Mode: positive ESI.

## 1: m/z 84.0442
56.0493,"100" = C3H6N+ (loss of CO);
80.9244,"10";
84.0443,"92" = C4H6NO+ precursor
-> Ion formula C4H6NO+; adduct and structure open. A better scan would help confirm this. The spectrum may be mixed. Retention time: 19.5 min. Collision energy 50.

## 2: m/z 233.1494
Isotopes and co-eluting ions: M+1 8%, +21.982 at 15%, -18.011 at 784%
74.0601,"100" = C3H8NO+;
86.0964,"77" = C5H12N+;
105.0689,"38" = C8H9+;
132.0908,"41"
-> Likely formula C10H20N2O4 ([M+H]+, ion C10H21N2O4+). Likely class: Carboxylic acids and derivatives. Retention time: 19.5 min. Collision energy 50.

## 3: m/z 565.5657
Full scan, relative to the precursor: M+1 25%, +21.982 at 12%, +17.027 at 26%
94.9151,"14";
112.0647,"16";
143.1527,"14";
282.2784,"100" = C18H36NO+;
310.3092,"96" = C20H40NO+
-> Best ion formula, uncertain: C36H73N2O2+. Retention time: 19.5 min. Collision energy 50.
Candidates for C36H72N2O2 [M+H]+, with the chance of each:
- N-[2-(hexadecanoylamino)ethyl]octadecanamide, CCCCCCCCCCCCCCCCCC(=O)NCCNC(=O)CCCCCCCCCCCCCCC 0.11
- none of these 0.89

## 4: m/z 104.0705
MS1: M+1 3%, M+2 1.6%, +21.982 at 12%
56.0494,"100" = C3H6N+ (loss of CH4O2);
57.0335,"6" = C3H5O+ (loss of CH5NO);
58.0652,"9" = C3H8N+ (loss of CH2O2);
59.9391,"4";
61.0106,"73";
74.0598,"5" = C3H8NO+ (loss of CH2O);
104.0703,"6" = C4H10NO2+ precursor
-> Likely formula C4H9NO2 ([M+H]+, ion C4H10NO2+). Retention time: 19.5 min. Collision energy 50.
Candidates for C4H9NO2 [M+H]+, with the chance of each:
- (3-aminooxetan-3-yl)methanol, NC1(CO)COC1 0.11
- none of these 0.89

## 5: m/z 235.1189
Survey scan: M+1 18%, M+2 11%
61.9157,"10";
70.0650,"36" = C4H8N+ pyrrolinium (proline/pyrrolidine immonium);
82.0525,"14";
110.0714,"100" = C5H8N3+ histidine immonium;
128.8993,"12";
142.8492,"10";
214.7647,"13";
235.1176,"77" = C11H15N4O2+ precursor
-> Likely Cyclo(his-pro), O=C1C(Cc2cnc[nH]2)N=C(O)C2CCCN12 (C11H14N4O2, [M+H]+). Likely class: Carboxylic acids and derivatives. Retention time: 19.5 min. Collision energy 50.
Candidates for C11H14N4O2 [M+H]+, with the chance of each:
- Cyclo(his-pro), O=C1C(Cc2cnc[nH]2)N=C(O)C2CCCN12 0.82
- none of these 0.18

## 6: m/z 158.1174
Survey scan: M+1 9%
49.0639,"13";
56.0493,"36" = C3H6N+;
70.0651,"17" = C4H8N+ (loss of C4H8O2);
86.0965,"21" = C5H12N+ (loss of C3H4O2);
112.1121,"100" = C7H14N+ (loss of CH2O2);
113.9499,"16";
122.8770,"16";
158.1177,"48" = C8H16NO2+ precursor
-> Likely formula C8H15NO2 ([M+H]+, ion C8H16NO2+). Retention time: 19.5 min. Collision energy 50.
Candidates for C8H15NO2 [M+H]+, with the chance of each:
- 2-(ethenylamino)-4-methylpentanoic acid, C=CNC(CC(C)C)C(=O)O 0.06
- 2-methyl-4-(2-methylpropyl)-1,3-oxazolidin-5-one, CC(C)CC1NC(C)OC1=O 0.04
- none of these 0.90

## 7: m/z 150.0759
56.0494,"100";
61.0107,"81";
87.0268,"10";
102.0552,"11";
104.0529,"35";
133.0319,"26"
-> Likely formula C5H11NO4 ([M+H]+, ion C5H12NO4+). Much of the strong signal is not assigned to this ion. The spectrum may be mixed. Retention time: 19.5 min. Collision energy 50.

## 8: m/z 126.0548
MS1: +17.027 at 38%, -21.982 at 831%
68.8833,"27";
70.0654,"56" = C4H8N+ (loss of C2O2);
98.0601,"29" = C5H8NO+ (loss of CO);
126.0550,"100" = C6H8NO2+ precursor
-> Likely formula C6H7NO2 ([M+H]+, ion C6H8NO2+). Retention time: 19.5 min. Collision energy 50.

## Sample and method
Organism: Escherichia coli
Acquired on: Thermo Orbitrap Exploris 240
Material: culture supernatant
Strain: clinical isolate
Treatment: untreated growth control
Time: 2 h
Sample metadata: timepoint: 2h; sample source: E coli bacteria medium supernatant
Title: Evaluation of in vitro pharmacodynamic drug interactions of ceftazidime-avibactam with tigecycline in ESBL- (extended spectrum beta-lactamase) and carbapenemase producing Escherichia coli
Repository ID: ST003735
